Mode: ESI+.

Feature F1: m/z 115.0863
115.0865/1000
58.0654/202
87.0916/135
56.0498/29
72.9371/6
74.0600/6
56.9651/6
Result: Precursor loses CO to 87.0916. Tentatively 1,3-Dimethyl-2-imidazolidinone, CN1CCN(C)C1=O (C5H10N2O, [M+H]+). RT 103 s.
Possible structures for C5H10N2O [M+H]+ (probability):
- 1,3-Dimethyl-2-imidazolidinone, CN1CCN(C)C1=O: 68%
- 1-methylpiperazin-2-one, CN1CCNCC1=O: 7%
- other: 25%

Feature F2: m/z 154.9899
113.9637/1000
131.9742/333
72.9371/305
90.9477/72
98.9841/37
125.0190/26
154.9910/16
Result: Likely inorganic or metal-containing ion. RT 101 s.

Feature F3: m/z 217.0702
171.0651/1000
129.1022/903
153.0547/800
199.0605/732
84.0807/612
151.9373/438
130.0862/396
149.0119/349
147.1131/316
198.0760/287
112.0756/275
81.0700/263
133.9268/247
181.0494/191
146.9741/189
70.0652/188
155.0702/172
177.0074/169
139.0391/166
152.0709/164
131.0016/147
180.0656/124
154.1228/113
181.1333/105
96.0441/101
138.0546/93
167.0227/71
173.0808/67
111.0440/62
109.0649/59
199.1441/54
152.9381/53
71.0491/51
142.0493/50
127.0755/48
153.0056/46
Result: Precursor loses H2O to 199.0605, 2 H2O to 181.0494, CH2O2 to 171.0651, CH2O2 + H2O to 153.0547. Small ions: 153.0547 C8H9O3+, 112.0756 C6H10NO+, 81.0700 C6H9+. Formula: undetermined. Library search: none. RT 102 s.

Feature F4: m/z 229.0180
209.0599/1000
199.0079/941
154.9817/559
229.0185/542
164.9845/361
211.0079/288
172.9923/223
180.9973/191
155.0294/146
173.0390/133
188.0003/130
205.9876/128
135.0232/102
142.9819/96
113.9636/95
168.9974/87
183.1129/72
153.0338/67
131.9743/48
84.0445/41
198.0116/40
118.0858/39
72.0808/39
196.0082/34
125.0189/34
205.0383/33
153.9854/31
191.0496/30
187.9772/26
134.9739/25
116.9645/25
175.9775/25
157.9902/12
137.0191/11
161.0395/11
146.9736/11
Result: Precursor loses H2O to 211.0079, CH2O to 199.0079. Formula: undetermined. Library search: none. RT 99 s.

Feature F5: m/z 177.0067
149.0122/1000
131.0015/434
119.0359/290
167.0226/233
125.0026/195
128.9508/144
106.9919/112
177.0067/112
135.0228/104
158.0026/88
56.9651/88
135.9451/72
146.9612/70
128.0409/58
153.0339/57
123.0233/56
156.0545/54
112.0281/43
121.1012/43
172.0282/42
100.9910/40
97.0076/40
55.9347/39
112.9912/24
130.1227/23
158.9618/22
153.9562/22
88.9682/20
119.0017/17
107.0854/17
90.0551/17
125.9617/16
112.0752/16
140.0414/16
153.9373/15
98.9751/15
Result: Likely metal adduct ion. RT 101 s.

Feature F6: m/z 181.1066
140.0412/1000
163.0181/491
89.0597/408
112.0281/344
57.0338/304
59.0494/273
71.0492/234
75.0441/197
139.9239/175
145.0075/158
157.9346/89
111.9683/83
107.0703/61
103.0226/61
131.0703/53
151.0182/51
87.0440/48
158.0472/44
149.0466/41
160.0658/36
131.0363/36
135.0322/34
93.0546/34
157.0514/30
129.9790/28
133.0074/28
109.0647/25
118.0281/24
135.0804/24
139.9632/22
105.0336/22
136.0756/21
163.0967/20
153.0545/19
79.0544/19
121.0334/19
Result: Likely formula C7H16O5 ([M+H]+, ion C7H17O5+). Some main peaks are unassigned, so the spectrum may be mixed. RT 99 s.

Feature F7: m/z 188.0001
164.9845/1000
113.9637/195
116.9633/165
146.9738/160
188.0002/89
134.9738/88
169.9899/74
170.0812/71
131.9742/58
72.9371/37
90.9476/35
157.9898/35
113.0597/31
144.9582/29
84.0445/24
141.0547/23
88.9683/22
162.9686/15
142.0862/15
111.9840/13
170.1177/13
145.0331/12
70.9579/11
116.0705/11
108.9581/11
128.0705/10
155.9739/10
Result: Likely inorganic or metal-containing ion. RT 100 s.

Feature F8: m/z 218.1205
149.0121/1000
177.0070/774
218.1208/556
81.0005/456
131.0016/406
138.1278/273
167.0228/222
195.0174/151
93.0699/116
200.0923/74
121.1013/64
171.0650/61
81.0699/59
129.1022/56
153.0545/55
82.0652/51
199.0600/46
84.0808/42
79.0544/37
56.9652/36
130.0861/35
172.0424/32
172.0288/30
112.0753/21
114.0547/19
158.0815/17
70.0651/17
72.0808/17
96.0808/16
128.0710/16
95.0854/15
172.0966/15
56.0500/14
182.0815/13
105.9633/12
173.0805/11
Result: Ion formula probably C10H20NO2S+. Some main peaks are unassigned, so the spectrum may be mixed. RT 101 s.

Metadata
Organism or sample type: Pan troglodytes
MS platform: Q Exactive
Preparation in this study: Feces (10% w/v in anaerobic PBS-glycerol) extracted overnight in 50% methanol; foods given in vitro pepsin/pancreatin digestion. Acquity UPLC I-Class coupled to Q Exactive Orbitrap, DDA.
Method: LC-MS/MS, Q Exactive, DDA
Extract: 50% methanol
Material: feces
Title: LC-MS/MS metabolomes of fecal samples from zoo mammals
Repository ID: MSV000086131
